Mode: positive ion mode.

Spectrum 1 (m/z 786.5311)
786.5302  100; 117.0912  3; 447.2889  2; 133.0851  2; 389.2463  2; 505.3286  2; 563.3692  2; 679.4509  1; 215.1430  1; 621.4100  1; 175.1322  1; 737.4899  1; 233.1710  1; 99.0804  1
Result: No confident match or formula. Retention 9.3 min.

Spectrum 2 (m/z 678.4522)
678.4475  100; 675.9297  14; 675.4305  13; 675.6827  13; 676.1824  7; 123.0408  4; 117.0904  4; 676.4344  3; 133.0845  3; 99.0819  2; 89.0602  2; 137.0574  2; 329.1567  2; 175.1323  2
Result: Fragments with one fitting formula: 89.0602 C4H9O2+. Commonly read as 89.0602 (polyethylene glycol unit), though other structures fit. Retention 9.6 min.

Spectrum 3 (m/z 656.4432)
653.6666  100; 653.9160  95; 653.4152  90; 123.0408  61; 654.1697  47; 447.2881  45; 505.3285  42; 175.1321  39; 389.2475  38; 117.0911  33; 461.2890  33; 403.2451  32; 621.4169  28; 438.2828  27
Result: Unassigned. Retention 9.6 min.

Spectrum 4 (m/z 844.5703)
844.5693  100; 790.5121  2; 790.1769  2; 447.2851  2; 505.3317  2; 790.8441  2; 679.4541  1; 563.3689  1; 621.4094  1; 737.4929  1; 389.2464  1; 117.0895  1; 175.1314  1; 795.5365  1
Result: Not annotated. Retention 9.7 min.

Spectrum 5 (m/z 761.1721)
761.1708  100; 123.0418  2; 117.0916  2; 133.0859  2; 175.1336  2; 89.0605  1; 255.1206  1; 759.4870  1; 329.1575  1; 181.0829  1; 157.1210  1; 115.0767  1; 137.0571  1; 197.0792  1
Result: Fragments with one fitting formula: 117.0916 C6H13O2+, 89.0605 C4H9O2+. Commonly read as 89.0605 (polyethylene glycol unit), though other structures fit. Retention 9.8 min.

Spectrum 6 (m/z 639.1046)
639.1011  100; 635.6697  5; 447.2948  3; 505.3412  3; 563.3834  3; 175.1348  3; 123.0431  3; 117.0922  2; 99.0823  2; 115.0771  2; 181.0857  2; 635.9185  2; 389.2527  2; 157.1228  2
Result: Fragments with one fitting formula: 157.1228 C9H17O2+, 117.0922 C6H13O2+. Retention 9.9 min.

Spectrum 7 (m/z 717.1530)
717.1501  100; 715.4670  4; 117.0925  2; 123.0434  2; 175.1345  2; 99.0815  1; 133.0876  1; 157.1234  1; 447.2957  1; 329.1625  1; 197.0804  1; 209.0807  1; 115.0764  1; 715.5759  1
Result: Fragments with one fitting formula: 157.1234 C9H17O2+, 115.0764 C6H11O2+, 99.0815 C6H11O+. Retention 9.9 min.

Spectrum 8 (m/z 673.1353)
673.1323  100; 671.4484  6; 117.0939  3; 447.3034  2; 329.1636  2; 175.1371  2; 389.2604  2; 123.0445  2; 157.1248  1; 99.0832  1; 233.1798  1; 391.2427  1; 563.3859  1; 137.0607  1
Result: Fragments with one fitting formula: 137.0607 C8H9O2+, 123.0445 C7H7O2+. Retention 10.0 min.

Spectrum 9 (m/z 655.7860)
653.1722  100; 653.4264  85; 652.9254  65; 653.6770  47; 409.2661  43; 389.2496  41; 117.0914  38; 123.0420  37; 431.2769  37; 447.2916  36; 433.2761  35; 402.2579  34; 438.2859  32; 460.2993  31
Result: Fragments with one fitting formula: 117.0914 C6H13O2+. Retention 10.4 min.

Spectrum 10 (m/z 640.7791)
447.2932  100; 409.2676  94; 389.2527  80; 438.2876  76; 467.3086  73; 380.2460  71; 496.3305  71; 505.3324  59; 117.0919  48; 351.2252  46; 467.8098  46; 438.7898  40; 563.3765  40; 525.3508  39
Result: Fragments with one fitting formula: 117.0919 C6H13O2+. Retention 10.4 min.

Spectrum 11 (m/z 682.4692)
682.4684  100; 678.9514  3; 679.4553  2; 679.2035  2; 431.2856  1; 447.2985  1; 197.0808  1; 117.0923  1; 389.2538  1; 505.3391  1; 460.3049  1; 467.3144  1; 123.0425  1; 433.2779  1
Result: Not annotated. Retention 10.5 min.

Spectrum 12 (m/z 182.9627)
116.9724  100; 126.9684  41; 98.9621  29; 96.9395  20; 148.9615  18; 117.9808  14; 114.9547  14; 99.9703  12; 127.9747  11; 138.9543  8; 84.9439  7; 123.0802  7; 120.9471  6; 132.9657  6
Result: Likely inorganic or metal-containing ion. Retention 12.2 min.

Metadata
Sample origin: Mus musculus
MS platform: maXis
Preparation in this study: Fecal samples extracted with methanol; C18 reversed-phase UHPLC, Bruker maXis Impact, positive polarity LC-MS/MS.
Sample: extract: methanol; material: feces; method: C18 RP-UHPLC, positive mode, maXis Impact
Data set: SEED Mouse Fecal
